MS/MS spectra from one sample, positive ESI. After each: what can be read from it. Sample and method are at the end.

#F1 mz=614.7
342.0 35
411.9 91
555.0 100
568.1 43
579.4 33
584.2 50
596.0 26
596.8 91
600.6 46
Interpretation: Reads as inorganic or metal-containing ion. Observed at 1221 s. Collision energy 35.

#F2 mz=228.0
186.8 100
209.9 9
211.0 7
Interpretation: Reads as inorganic or metal-containing ion. Observed at 1224 s. Collision energy 35.

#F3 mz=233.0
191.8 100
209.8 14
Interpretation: Reads as inorganic or metal-containing ion. Observed at 1230 s. Collision energy 35.

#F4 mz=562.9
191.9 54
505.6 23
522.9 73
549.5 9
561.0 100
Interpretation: Reads as inorganic or metal-containing ion. Observed at 1232 s. Collision energy 35.

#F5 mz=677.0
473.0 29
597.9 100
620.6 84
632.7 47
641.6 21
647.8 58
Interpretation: Reads as inorganic or metal-containing ion. Observed at 1236 s. Collision energy 35.

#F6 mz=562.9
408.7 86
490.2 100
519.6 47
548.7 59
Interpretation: Reads as inorganic or metal-containing ion. Observed at 1245 s. Collision energy 35.

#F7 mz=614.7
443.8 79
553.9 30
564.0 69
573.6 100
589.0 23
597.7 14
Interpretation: Reads as inorganic or metal-containing ion. Observed at 1255 s. Collision energy 35.

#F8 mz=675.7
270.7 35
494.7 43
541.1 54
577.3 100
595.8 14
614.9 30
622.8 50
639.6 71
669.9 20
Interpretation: Reads as inorganic or metal-containing ion. Observed at 1258 s. Collision energy 35.

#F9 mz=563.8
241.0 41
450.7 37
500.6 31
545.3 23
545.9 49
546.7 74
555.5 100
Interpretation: Reads as inorganic or metal-containing ion. Observed at 1270 s. Collision energy 35.

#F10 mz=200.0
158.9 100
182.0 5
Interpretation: Reads as inorganic or metal-containing ion. Observed at 1284 s. Collision energy 35.

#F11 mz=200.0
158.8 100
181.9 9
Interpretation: Reads as inorganic or metal-containing ion. Observed at 1289 s. Collision energy 35.

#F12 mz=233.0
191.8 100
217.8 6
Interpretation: Reads as inorganic or metal-containing ion. Observed at 1301 s. Collision energy 35.

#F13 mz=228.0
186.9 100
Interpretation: Reads as inorganic or metal-containing ion. Observed at 1309 s. Collision energy 35.

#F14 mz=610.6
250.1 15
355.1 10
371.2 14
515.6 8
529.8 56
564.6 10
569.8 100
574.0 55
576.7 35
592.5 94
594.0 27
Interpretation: Reads as inorganic or metal-containing ion. Observed at 1310 s. Collision energy 35.

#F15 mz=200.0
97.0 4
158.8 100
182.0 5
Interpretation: Reads as inorganic or metal-containing ion. The spectrum may be mixed. Observed at 1317 s. Collision energy 35.

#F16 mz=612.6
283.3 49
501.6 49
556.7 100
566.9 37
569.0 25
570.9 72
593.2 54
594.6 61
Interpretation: Reads as inorganic or metal-containing ion. Observed at 1322 s. Collision energy 35.

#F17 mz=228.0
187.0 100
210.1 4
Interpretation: Reads as inorganic or metal-containing ion. Observed at 1330 s. Collision energy 35.

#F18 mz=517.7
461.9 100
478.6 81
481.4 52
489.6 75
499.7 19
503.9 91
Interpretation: Reads as inorganic or metal-containing ion. The spectrum may be mixed. Observed at 1332 s. Collision energy 35.

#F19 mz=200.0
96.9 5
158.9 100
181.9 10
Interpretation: Reads as inorganic or metal-containing ion. The spectrum may be mixed. Observed at 1337 s. Collision energy 35.

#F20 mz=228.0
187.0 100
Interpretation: Reads as inorganic or metal-containing ion. Observed at 1337 s. Collision energy 35.

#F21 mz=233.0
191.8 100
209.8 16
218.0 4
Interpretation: Reads as inorganic or metal-containing ion. The spectrum may be mixed. Observed at 1358 s. Collision energy 35.

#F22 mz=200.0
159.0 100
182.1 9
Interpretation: Reads as inorganic or metal-containing ion. Observed at 1364 s. Collision energy 35.

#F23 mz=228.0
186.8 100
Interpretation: Reads as inorganic or metal-containing ion. Observed at 1365 s. Collision energy 35.

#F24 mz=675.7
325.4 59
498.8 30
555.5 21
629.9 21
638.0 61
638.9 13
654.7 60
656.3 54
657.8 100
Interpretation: Reads as inorganic or metal-containing ion. Observed at 1380 s. Collision energy 35.

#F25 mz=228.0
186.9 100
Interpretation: Reads as inorganic or metal-containing ion. The spectrum may be mixed. Observed at 1385 s. Collision energy 35.

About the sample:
MS platform: LTQ-FT (Thermo Fisher Scientific)
Run details: a blank or control run
Project: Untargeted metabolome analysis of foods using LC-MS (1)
